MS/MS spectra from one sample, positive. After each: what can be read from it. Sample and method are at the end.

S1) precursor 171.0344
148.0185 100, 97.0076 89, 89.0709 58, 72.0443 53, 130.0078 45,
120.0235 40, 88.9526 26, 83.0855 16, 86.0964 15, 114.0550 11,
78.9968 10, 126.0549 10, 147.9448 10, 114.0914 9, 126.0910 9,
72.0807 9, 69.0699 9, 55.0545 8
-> No formula scored well. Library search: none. Retention 0.1 min.

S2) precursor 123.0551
123.0551 100 <precursor>, 80.0493 13 <C5H6N+ (HNCO lost)>, 95.0491 6, 96.0444 6 <C5H6NO+ (HCN lost)>, 81.0698 4,
95.0856 2, 67.0543 2 <C5H7+ (CN2O lost)>, 106.0286 1 <C6H4NO+ (NH3 lost)>, 88.0231 1, 53.0387 1 <C4H5+ (C2H2N2O lost)>,
106.0366 1, 79.0539 1, 100.0244 1, 56.9649 1
-> Likely Nicotinamide, NC(=O)c1cccnc1 (C6H6N2O, [M+H]+). Class: Pyridines and derivatives. Retention 0.8 min.
Candidates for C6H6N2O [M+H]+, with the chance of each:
- Nicotinamide, NC(=O)c1cccnc1, p=0.82
- something else, p=0.18

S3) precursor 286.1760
86.0600 100 <C4H8NO+>, 170.1175 25 <C9H16NO2+ (C4H8N2O2 lost)>, 286.1756 24 <precursor>, 68.0495 4
-> Tentative composition C13H24N3O4+. Retention 0.5 min.

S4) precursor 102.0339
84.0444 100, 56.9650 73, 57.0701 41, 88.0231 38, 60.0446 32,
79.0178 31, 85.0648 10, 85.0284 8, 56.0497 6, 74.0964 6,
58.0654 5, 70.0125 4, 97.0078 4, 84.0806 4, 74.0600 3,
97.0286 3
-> No formula scored well. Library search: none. Retention 0.9 min.

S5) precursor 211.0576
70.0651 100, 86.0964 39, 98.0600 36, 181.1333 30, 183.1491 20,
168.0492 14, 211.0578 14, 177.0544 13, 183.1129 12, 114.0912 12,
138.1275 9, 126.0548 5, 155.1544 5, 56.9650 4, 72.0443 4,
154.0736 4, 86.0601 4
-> Formula candidates: C6H15N2O2S2+ (score 0.08, explains 43%). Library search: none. Retention 0.8 min.

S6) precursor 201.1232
169.0970 100 <C8H13N2O2+ (CH4O lost)>, 201.1233 21 <precursor>, 141.1021 20 <C7H13N2O+ (C2H4O2 lost)>, 187.1075 16 <C8H15N2O3+ (CH2 lost)>, 109.0759 12 <C6H9N2+ (C3H8O3 lost)>,
85.0760 10 <C4H9N2+ (C5H8O3 lost)>, 86.0600 5 <C4H8NO+ (C5H9NO2 lost)>, 112.0756 5 <C6H10NO+ (C3H7NO2 lost)>, 139.0863 4, 84.0444 3,
72.0444 3
-> Tentative composition C9H17N2O3+. Retention 0.3 min.

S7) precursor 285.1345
285.1344 100 <precursor>, 110.0712 79 <C5H8N3+ (C10H9NO2 lost)>, 212.1182 25 <C13H14N3+ (C2H3NO2 lost)>, 120.0807 22 <C8H10N+ (C7H7N3O2 lost)>, 257.1395 18 <C14H17N4O+ (CO lost)>,
166.0611 15 <C7H8N3O2+ (C8H9N lost)>, 82.0525 9, 268.1078 7 <C15H14N3O2+ (NH3 lost)>, 83.0602 7 <C4H7N2+>, 138.0658 3,
89.0596 3, 267.1346 3, 93.0447 3, 81.0447 2
-> [M+H]+ of C15H16N4O2; probably CYCLO(-HIS-PHE), O=C1NC(Cc2cnc[nH]2)C(=O)NC1Cc1ccccc1 or a near isomer. Class: Carboxylic acids and derivatives. Retention 0.6 min.
Candidates, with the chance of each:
- CYCLO(-HIS-PHE), O=C1NC(Cc2cnc[nH]2)C(=O)NC1Cc1ccccc1 as [M+H]+, p=0.71
- Phe-his, NC(Cc1ccccc1)C(=O)NC(Cc1cnc[nH]1)C(=O)O as [M+H-H2O]+, p=0.09
- something else, p=0.20

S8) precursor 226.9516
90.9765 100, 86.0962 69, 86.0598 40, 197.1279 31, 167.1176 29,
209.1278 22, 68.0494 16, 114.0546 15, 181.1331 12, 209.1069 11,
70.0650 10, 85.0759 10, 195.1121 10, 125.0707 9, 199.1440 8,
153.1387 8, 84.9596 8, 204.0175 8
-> No formula scored well. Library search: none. Retention 0.3 min.

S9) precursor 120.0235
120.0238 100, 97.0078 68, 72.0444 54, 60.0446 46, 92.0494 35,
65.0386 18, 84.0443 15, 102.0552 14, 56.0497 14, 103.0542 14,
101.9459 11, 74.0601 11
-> By mass alone: 60.0446 C2H6NO+. No formula scored well. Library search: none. Retention 0.2 min.

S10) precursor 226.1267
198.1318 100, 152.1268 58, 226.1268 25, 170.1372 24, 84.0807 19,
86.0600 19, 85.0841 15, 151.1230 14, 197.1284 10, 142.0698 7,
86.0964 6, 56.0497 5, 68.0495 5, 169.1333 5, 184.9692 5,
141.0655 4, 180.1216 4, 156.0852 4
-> Ion formula C11H17N2O3+; adduct and structure open. The selected precursor is its M+1 isotope peak. Retention 0.7 min.

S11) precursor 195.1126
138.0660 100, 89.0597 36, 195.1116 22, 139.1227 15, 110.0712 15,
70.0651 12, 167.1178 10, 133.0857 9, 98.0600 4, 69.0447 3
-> Tentative composition C10H15N2O2+. Retention 0.6 min.

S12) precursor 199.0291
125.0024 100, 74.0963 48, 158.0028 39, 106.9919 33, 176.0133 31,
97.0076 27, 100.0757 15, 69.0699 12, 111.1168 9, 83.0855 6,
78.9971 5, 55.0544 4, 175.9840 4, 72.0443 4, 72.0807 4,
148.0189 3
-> No formula scored well. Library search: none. Retention 0.2 min.

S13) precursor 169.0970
169.0971 100 <precursor>, 70.0651 61 <C4H8N+ (C4H5NO2 lost)>, 141.1020 21 <C7H13N2O+ (CO lost)>, 109.0759 11 <C6H9N2+ (C2H4O2 lost)>, 126.0548 9 <C6H8NO2+ (C2H5N lost)>,
98.0601 8 <C5H8NO+ (C3H5NO lost)>, 109.0646 7 <C7H9O+ (CH4N2O lost)>, 72.0443 7 <C3H6NO+ (C5H7NO lost)>, 151.0867 7 <C8H11N2O+ (H2O lost)>, 141.0657 6 <C6H9N2O2+ (C2H4 lost)>,
81.0698 4 <C6H9+ (C2H4N2O2 lost)>, 95.0491 4 <C6H7O+ (C2H6N2O lost)>, 123.0803 4, 107.0855 4, 84.0443 3 <C4H6NO+ (C4H7NO lost)>,
123.1164 3, 84.0807 3 <C5H10N+ (C3H3NO2 lost)>, 151.1229 2
-> C8H13N2O2+; most likely C8H12N2O2 as [M+H]+. No structure assigned. Retention 0.4 min.
Candidates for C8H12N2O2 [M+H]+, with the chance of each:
- Cyclo(-Ala-Pro), CC1N=C(O)C2CCCN2C1=O, p=0.44
- CN1CC(=O)N2CCCC2C1=O, p=0.13
- something else, p=0.43

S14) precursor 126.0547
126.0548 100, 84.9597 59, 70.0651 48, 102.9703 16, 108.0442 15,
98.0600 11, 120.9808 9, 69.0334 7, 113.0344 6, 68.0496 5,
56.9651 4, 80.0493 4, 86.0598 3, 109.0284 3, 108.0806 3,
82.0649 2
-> C6H8NO2+; most likely C6H7NO2 as [M+H]+. No structure assigned. Retention 0.4 min.

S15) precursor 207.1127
207.1128 100 <precursor>, 94.0288 37 <C5H4NO+ (C6H11NO lost)>, 86.0964 24 <C5H12N+ (C6H3NO2 lost)>, 112.0756 7 <C6H10NO+ (C5H5NO lost)>, 83.0490 6 <C5H7O+ (C6H8N2O lost)>,
179.1177 6 <C10H15N2O+ (CO lost)>, 69.0699 5 <C5H9+ (C6H6N2O2 lost)>, 69.0335 4 <C4H5O+ (C7H10N2O lost)>, 68.0495 4 <C4H6N+ (C7H9NO2 lost)>, 184.9692 4,
136.1118 3 <C9H14N+ (C2HNO2 lost)>, 80.0493 3 <C5H6N+ (C6H9NO2 lost)>, 151.0504 2 <C7H7N2O2+ (C4H8 lost)>, 73.0647 2 <C4H9O+ (C7H6N2O lost)>, 165.0659 2 <C8H9N2O2+ (C3H6 lost)>,
70.0287 2 <C3H4NO+ (C8H11NO lost)>, 172.0720 1, 174.9853 1
-> C11H15N2O2+; most likely C11H14N2O2 as [M+H]+. No structure assigned. Class: Carboxylic acids and derivatives. Retention 0.8 min.
Candidates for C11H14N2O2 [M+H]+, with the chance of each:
- CC(C)CC1NC(=O)c2cccn2C1=O, p=0.43
- CCC(C)C1NC(=O)c2cccn2C1=O (in silico), p=0.07
- something else, p=0.50

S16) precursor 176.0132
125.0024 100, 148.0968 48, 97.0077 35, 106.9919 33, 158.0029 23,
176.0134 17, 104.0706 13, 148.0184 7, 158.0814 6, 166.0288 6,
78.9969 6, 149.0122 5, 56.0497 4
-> Mass differences fit H2O to 158.0029. No formula scored well. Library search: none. Retention 0.1 min.

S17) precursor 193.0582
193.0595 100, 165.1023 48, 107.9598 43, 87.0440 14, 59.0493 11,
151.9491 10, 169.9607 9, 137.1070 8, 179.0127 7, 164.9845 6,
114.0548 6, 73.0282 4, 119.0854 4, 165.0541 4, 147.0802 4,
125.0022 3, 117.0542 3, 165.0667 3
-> Ion formula C7H10N2NaO3+; adduct and structure open. Another ion of the same compound would help confirm this. Retention 0.4 min.

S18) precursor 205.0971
120.0807 100 <C8H10N+ (C3H3NO2 lost)>, 205.0974 51 <precursor>, 177.1021 19 <C10H13N2O+ (CO lost)>, 132.0807 17 <C9H10N+ (C2H3NO2 lost)>, 149.0234 11,
131.0490 10 <C9H7O+ (C2H6N2O lost)>, 91.0542 9 <C7H7+ (C4H6N2O2 lost)>, 114.0423 8, 160.0757 6 <C10H10NO+ (CH3NO lost)>, 148.0757 6 <C9H10NO+ (C2H3NO lost)>,
103.0542 5 <C8H7+ (C3H6N2O2 lost)>, 192.9430 4, 94.0289 4 <C5H4NO+ (C6H9NO lost)>
-> [M+H]+ of C11H12N2O2; a weak lead is O=C1CNC(=O)C(Cc2ccccc2)N1 or something close to it. Class: Carboxylic acids and derivatives. Retention 0.7 min.
Candidates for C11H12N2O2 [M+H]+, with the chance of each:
- O=C1CNC(=O)C(Cc2ccccc2)N1, p=0.57
- something else, p=0.43

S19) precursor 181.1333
153.1387 100 <C9H17N2+ (CO lost)>, 181.1334 78 <precursor>, 121.0840 23, 124.1120 11 <C8H14N+ (C2H3NO lost)>, 85.0760 10 <C4H9N2+ (C6H8O lost)>,
68.0494 7 <C4H6N+ (C6H11NO lost)>, 120.0806 7 <C8H10N+ (C2H7NO lost)>, 70.0651 7 <C4H8N+ (C6H9NO lost)>, 69.0698 6 <C5H9+ (C5H8N2O lost)>, 113.0708 5 <C5H9N2O+ (C5H8 lost)>,
114.0548 5, 111.9681 5, 163.0867 5, 125.0707 5 <C6H9N2O+ (C4H8 lost)>, 121.0649 4 <C8H9O+ (C2H8N2 lost)>,
111.0915 4, 124.0505 3, 97.0761 3
-> Tentative composition C10H17N2O+. Retention 0.7 min.

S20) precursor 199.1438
199.1439 100 <precursor>, 139.1228 52 <C8H15N2+ (C2H4O2 lost)>, 125.0024 21, 86.0964 16 <C5H12N+ (C5H7NO2 lost)>, 74.0963 11 <C4H12N+ (C6H7NO2 lost)>,
158.0027 9, 153.1387 8 <C9H17N2+ (CH2O2 lost)>, 86.0600 7 <C4H8NO+ (C6H11NO lost)>, 106.9919 7, 176.0134 7,
70.0651 6 <C4H8N+ (C6H11NO2 lost)>, 100.0757 6 <C5H10NO+ (C5H9NO lost)>, 97.0076 6, 128.0705 6 <C6H10NO2+ (C4H9N lost)>, 69.0699 5 <C5H9+ (C5H10N2O2 lost)>,
85.0759 4 <C4H9N2+ (C6H10O2 lost)>, 182.1174 3 <C10H16NO2+ (NH3 lost)>, 97.0649 3 <C6H9O+ (C4H10N2O lost)>
-> Tentative composition C10H19N2O2+. Retention 0.6 min.

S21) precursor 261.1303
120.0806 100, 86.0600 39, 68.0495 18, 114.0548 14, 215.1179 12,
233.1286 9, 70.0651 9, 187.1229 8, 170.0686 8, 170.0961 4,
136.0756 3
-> By mass alone: 120.0806 C8H10N+, 114.0548 C5H8NO2+, 86.0600 C4H8NO+, 70.0651 C4H8N+, 68.0495 C4H6N+. No formula scored well. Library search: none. Retention 0.3 min.

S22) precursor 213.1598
213.1596 100 <precursor>, 153.1386 46 <C9H17N2+ (C2H4O2 lost)>, 195.0913 11, 72.0807 8 <C4H10N+ (C7H11NO2 lost)>, 91.0542 8 <C7H7+ (C4H14N2O2 lost)>,
97.0760 7 <C5H9N2+ (C6H12O2 lost)>, 85.0759 7 <C4H9N2+ (C7H12O2 lost)>, 86.0600 5 <C4H8NO+ (C7H13NO lost)>, 111.0916 5 <C6H11N2+ (C5H10O2 lost)>, 69.0698 2 <C5H9+ (C6H12N2O2 lost)>,
125.0707 2 <C6H9N2O+ (C5H12O lost)>, 70.0649 2 <C4H8N+ (C7H13NO2 lost)>, 100.0755 2 <C5H10NO+ (C6H11NO lost)>, 96.9217 2, 181.1334 1
-> C11H21N2O2+; most likely C11H20N2O2 as [M+H]+. No structure assigned. Class: Carboxylic acids and derivatives. Retention 0.3 min.
Candidates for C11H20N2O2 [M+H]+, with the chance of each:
- COC(=O)C(CC(C)C)NC1=NCCC1, p=0.29
- methyl 2-(2-iminopyrrolidin-1-yl)-4-methylpentanoate, COC(=O)C(CC(C)C)N1CCCC1=N, p=0.06
- something else, p=0.65

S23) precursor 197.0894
197.0903 100 <precursor>, 70.0651 49 <C4H8N+ (C3H6NNaO3 lost)>, 151.1230 48, 169.1336 48, 153.0659 30,
84.0807 23 <C5H10N+ (C2H4NNaO3 lost)>, 127.0864 22 <C6H11N2O+ (CH3NaO2 lost)>, 72.0808 20 <C4H10N+ (C3H4NNaO3 lost)>, 86.0600 14 <C4H8NO+ (C3H6NNaO2 lost)>, 155.0816 8 <C7H11N2O2+ (H3NaO lost)>,
100.0758 8 <C5H10NO+ (C2H4NNaO2 lost)>, 124.1119 8, 141.0660 8 <C6H9N2O2+ (CH5NaO lost)>, 167.1172 7, 99.0918 7 <C5H11N2+ (C2H3NaO3 lost)>,
84.0444 7 <C4H6NO+ (C3H8NNaO2 lost)>, 82.0650 7 <C5H8N+ (C2H6NNaO3 lost)>, 68.0494 7 <C4H6N+ (C3H8NNaO3 lost)>
-> Tentative composition C7H14N2NaO3+. Another ion of the same compound would help confirm this. Retention 0.4 min.

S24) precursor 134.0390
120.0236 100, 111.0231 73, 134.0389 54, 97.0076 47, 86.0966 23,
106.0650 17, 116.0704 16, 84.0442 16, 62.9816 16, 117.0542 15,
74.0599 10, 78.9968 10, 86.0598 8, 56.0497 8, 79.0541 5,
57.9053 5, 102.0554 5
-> By mass alone: 74.0599 C3H8NO+, 56.0497 C3H6N+. No formula scored well. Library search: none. Retention 0.4 min.

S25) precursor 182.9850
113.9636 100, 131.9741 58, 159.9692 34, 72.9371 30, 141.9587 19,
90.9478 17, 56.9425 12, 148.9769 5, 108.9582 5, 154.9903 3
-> Likely inorganic or metal-containing ion. Retention 0.2 min.

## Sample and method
Source given for the study: community of bacterial strains
Instrument: Q Exactive Plus
Sample: medium: marine broth; material: bacterial culture ethyl acetate extract; setting: sponge outer cup; method: Q Exactive Plus, C18, positive mode; extract: ethyl acetate
Dataset: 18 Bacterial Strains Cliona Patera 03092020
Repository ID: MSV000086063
